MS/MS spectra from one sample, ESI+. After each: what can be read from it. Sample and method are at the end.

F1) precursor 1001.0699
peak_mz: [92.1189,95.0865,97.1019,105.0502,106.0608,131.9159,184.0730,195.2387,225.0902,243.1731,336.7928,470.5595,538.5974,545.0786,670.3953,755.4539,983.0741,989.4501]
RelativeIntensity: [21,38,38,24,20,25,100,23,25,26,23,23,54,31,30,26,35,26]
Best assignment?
By mass alone: 97.1019 C7H13+, 95.0865 C7H11+. It comes off at 74.9 min.

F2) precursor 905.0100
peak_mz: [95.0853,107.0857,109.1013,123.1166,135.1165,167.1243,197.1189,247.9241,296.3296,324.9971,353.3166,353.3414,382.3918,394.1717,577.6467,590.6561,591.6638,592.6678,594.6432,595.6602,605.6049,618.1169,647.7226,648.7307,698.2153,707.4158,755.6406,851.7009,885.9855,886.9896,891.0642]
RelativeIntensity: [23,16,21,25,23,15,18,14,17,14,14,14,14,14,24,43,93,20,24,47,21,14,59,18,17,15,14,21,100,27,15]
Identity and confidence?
By mass alone: 135.1165 C10H15+, 123.1166 C9H15+, 109.1013 C8H13+, 107.0857 C8H11+, 95.0853 C7H11+. It comes off at 74.8 min.

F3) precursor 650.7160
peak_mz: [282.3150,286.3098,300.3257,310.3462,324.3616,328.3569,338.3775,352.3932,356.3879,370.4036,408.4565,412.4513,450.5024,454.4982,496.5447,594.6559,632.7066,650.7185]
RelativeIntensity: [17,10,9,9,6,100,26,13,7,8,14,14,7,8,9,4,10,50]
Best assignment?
Tentative composition C44H92NO+. It comes off at 74.7 min.
Peaks:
650.7185: C44H92NO+ (precursor)
632.7066: C44H90N+ (loss of H2O)
496.5447: C33H70NO+
454.4982: C30H64NO+
450.5024: C31H64N+
412.4513: C27H58NO+
408.4565: C28H58N+
370.4036: C24H52NO+
356.3879: C23H50NO+
352.3932: C24H50N+
338.3775: C23H48N+
328.3569: C21H46NO+
324.3616: C22H46N+
310.3462: C21H44N+
300.3257: C19H42NO+
286.3098: C18H40NO+
282.3150: C19H40N+

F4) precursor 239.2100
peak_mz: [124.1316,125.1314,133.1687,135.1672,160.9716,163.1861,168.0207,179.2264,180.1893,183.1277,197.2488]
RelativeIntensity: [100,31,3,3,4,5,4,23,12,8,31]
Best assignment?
The ion is C14H27N2O+. This scan alone may not settle the call. Some main peaks are unassigned, so the spectrum may be mixed. It comes off at 75.3 min.

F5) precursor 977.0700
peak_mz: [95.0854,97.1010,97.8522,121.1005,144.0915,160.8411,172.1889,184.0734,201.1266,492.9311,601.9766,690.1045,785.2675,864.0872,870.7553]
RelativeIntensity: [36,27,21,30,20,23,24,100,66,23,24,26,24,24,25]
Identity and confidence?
By mass alone: 97.1010 C7H13+, 95.0854 C7H11+. It comes off at 74.6 min.

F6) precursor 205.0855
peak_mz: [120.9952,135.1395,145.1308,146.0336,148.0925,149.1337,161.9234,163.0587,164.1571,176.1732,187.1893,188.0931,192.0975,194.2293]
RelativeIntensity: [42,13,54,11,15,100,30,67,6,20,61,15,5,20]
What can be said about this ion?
Tentative composition C12H13O3+. This scan alone may not settle the call. Some main peaks are unassigned, so the spectrum may be mixed. It comes off at 74.8 min.

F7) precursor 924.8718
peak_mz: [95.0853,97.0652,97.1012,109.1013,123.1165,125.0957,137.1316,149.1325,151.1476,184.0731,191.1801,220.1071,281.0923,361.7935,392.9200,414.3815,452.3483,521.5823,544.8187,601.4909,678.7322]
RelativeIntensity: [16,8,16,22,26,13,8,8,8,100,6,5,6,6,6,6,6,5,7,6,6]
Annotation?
By mass alone: 149.1325 C11H17+, 123.1165 C9H15+, 109.1013 C8H13+, 97.1012 C7H13+, 95.0853 C7H11+. It comes off at 74.7 min.

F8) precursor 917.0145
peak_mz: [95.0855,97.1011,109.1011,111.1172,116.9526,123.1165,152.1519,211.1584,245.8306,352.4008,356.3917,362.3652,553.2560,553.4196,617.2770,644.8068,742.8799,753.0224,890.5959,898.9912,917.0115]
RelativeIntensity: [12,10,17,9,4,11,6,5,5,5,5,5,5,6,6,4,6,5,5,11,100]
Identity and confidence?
By mass alone: 123.1165 C9H15+, 111.1172 C8H15+, 109.1011 C8H13+, 97.1011 C7H13+, 95.0855 C7H11+. It comes off at 75.1 min.

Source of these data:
Organism or sample type: Homo sapiens
Acquired on: LTQ Orbitrap Velos
Time: 48 h
Treatment: mock infection
Material: primary human airway epithelial cells
Method: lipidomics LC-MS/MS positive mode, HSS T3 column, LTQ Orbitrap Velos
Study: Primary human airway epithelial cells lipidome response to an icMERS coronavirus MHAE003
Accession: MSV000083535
